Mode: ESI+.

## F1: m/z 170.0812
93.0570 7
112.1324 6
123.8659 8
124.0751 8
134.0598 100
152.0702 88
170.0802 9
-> Likely pyridoxine, Cc1ncc(CO)c(CO)c1O (C8H11NO3, [M+H]+). Class: Pyridines and derivatives. Estimated probability 0.75. RT = 275 s.
Assigned peaks: 124.0751 C7H10NO+ (loss of CH2O2); 134.0598 C8H8NO+ (loss of 2 H2O); 152.0702 C8H10NO2+ (loss of H2O); 170.0802 precursor
Candidates for C8H11NO3 [M+H]+, with the chance of each: pyridoxine, Cc1ncc(CO)c(CO)c1O: 0.75; not listed: 0.25

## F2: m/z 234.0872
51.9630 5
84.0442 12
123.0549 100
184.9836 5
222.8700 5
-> Ion C11H12N3O3+, likely [M+H]+ of C11H11N3O3; structure open. Estimated probability 0.77. RT = 274 s.
Assigned peaks: 84.0442 C4H6NO+ (loss of C7H6N2O2); 123.0549 C6H7N2O+ (loss of C5H5NO2)
Candidates for C11H11N3O3 [M+H]+, with the chance of each: N-(2,6-dioxopiperidin-3-yl)pyridine-2-carboxamide, O=C1CCC(NC(=O)c2ccccn2)C(=O)N1: 0.37; not listed: 0.63

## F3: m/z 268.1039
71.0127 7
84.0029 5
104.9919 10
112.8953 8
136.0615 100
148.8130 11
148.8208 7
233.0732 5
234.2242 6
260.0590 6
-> Tentatively Adenosine, Nc1ncnc2c1ncn2C1OC(CO)C(O)C1O (C10H13N5O4, [M+H]+). Estimated probability 0.52. RT = 276 s.
Assigned peaks: 71.0127 C3H3O2+ (loss of C7H11N5O2); 136.0615 C5H6N5+ (loss of C5H8O4)
Candidates for C10H13N5O4 [M+H]+, with the chance of each: Adenosine, Nc1ncnc2c1ncn2C1OC(CO)C(O)C1O: 0.52; not listed: 0.48

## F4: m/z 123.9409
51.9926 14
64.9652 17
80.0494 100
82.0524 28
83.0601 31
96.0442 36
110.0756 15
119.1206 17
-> No annotation. RT = 293 s

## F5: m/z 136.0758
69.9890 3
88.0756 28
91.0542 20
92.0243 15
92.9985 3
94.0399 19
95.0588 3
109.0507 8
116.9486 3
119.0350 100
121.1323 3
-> Composition C8H10NO+; not identified further. Possibly formed in the source. RT = 160 s

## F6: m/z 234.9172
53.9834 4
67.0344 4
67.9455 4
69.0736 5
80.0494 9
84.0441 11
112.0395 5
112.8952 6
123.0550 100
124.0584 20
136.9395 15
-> Likely inorganic or metal-containing ion. A better scan would help confirm this. Estimated probability 0.78. RT = 318 s

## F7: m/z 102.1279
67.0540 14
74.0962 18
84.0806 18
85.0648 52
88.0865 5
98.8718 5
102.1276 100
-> Ion formula probably C6H16N+. A better scan would help confirm this. RT = 126 s

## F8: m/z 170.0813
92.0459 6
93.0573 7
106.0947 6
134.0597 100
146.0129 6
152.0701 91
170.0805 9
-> Tentatively pyridoxine, Cc1ncc(CO)c(CO)c1O (C8H11NO3, [M+H]+). Estimated probability 0.57. RT = 254 s.
Assigned peaks: 134.0597 C8H8NO+ (loss of 2 H2O); 152.0701 C8H10NO2+ (loss of H2O); 170.0805 precursor
Candidates for C8H11NO3 [M+H]+, with the chance of each: pyridoxine, Cc1ncc(CO)c(CO)c1O: 0.57; not listed: 0.43

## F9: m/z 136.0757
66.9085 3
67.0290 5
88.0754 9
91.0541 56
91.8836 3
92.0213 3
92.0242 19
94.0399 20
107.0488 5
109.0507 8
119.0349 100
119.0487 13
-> Composition C8H10NO+; not identified further. Possibly formed in the source. RT = 190 s

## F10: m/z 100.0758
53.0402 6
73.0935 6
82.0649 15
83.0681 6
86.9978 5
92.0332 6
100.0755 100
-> Composition C5H10NO+; not identified further. RT = 223 s

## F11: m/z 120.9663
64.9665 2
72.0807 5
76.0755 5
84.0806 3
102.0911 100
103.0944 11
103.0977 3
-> No annotation. RT = 185 s

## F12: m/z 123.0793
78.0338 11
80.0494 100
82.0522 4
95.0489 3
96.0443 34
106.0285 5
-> Fragments with one fitting formula: 80.0494 C5H6N+, 78.0338 C5H4N+. RT = 140 s

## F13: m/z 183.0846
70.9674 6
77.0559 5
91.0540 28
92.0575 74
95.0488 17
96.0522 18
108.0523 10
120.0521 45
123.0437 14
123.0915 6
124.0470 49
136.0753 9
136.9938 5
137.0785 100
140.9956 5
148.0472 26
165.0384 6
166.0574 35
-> Composition C9H12NO3+; not identified further. The selected precursor is its M+1 isotope peak. RT = 186 s

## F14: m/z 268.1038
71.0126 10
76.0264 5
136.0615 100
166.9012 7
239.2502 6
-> Tentatively Adenosine, Nc1ncnc2c1ncn2C1OC(CO)C(O)C1O or a related isomer (C10H13N5O4, [M+H]+). Estimated probability 0.52. RT = 201 s.
Assigned peaks: 71.0126 C3H3O2+ (loss of C7H11N5O2); 136.0615 C5H6N5+ (loss of C5H8O4)
Candidates for C10H13N5O4 [M+H]+, with the chance of each: Adenosine, Nc1ncnc2c1ncn2C1OC(CO)C(O)C1O: 0.36; not listed: 0.64

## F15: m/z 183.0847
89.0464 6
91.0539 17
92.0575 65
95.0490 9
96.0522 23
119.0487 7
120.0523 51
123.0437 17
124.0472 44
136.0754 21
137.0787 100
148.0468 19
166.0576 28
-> Composition C9H12NO3+; not identified further. The selected precursor is its M+1 isotope peak. RT = 134 s

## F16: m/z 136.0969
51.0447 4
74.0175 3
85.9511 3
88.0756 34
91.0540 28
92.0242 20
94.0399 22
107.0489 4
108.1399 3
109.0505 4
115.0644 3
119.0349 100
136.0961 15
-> Ion formula probably C5H14NO3+. Another ion of the same compound would help confirm this. RT = 171 s

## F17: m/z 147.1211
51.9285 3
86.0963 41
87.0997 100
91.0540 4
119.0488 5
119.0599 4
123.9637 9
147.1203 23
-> Composition C7H16NO2+; not identified further. The selected precursor is its M+1 isotope peak. RT = 134 s

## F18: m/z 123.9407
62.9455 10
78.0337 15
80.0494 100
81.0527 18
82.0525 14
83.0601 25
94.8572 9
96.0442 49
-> Unassigned. RT = 215 s

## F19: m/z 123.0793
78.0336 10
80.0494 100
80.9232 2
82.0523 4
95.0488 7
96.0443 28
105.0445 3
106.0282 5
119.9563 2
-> Fragments with one fitting formula: 95.0488 C6H7O+, 80.0494 C5H6N+, 78.0336 C5H4N+. RT = 187 s

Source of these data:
Instrument: Thermo Fusion
This injection: material: metabolite standards; run type: standard; method: positive ion mode
Title: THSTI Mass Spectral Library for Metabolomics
Keywords: metabolomics, standards
